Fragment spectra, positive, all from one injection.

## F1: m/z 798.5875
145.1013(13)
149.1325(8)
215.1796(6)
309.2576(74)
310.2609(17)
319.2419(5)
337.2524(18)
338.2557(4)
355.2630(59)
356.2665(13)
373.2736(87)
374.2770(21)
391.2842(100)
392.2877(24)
Likely 12-Ketolithocholic acid, CC(CCC(=O)O)C1CCC2C3CCC4CC(O)CCC4(C)C3CC(=O)C12C or a close isomer (C24H38O4, [2M+NH4]+). Class: Steroids and steroid derivatives. Another ion of the same compound would help confirm this. Retention 4.7 min.
Peaks:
- 145.1013: C11H13+
- 149.1325: C11H17+
- 215.1796: C16H23+
- 309.2576: C23H33+
- 319.2419: C24H31+
- 337.2524: C24H33O+
- 355.2630: C24H35O2+
- 373.2736: C24H37O3+
- 391.2842: C24H39O4+

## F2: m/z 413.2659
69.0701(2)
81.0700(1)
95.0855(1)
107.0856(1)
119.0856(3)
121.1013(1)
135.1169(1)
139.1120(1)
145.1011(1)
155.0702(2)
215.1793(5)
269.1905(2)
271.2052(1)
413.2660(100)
Ion formula probably C24H38NaO4+. Retention 4.7 min.
Candidates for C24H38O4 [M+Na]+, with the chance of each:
- 12alpha-hydroxy-3-oxo-5beta-cholan-24-oate, CC(CCC(=O)O)C1CCC2C3CCC4CC(=O)CCC4(C)C3CC(O)C12C, p=7%
- CC(CCC(=O)O)C1CCC2C3CC(=O)C4CC(O)CCC4(C)C3CCC12C, p=4%
- 3a,7k-chenodeoxy-cholic-acid, CC(CCC(=O)O)C1CCC2C3C(=O)CC4CC(O)CCC4(C)C3CCC12C, p=4%
- something else, p=85%
Peaks:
- 69.0701: C5H9+
- 81.0700: C6H9+
- 95.0855: C7H11+
- 107.0856: C8H11+
- 119.0856: C9H11+
- 121.1013: C9H13+
- 135.1169: C10H15+
- 139.1120: C9H15O+
- 145.1011: C11H13+
- 155.0702: C8H11O3+
- 215.1793: C16H23+
- 269.1905: C19H25O+
- 271.2052: C19H27O+
- 413.2660: C24H38NaO4+ precursor

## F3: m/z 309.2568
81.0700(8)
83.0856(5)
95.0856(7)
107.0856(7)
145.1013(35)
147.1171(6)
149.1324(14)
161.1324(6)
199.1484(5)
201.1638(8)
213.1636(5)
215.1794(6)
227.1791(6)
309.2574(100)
Ion formula probably C23H33+. Retention 4.7 min.
Peaks:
- 81.0700: C6H9+
- 83.0856: C6H11+
- 95.0856: C7H11+
- 107.0856: C8H11+
- 145.1013: C11H13+
- 147.1171: C11H15+
- 149.1324: C11H17+
- 161.1324: C12H17+
- 199.1484: C15H19+
- 201.1638: C15H21+
- 213.1636: C16H21+ loss of C7H12
- 215.1794: C16H23+ loss of C7H10
- 227.1791: C17H23+ loss of C6H10
- 309.2574: C23H33+ precursor

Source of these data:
Sample origin: Homo sapiens
Acquired on: Q Exactive
Study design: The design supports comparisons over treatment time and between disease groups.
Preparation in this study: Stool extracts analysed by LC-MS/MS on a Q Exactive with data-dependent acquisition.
Sample metadata: clinical group: Crohn's disease; material: feces; time: week 2
Project: Untargeted Metabolomics Samples UCSD
Tags: untargeted metabolomics, LCMS
Repository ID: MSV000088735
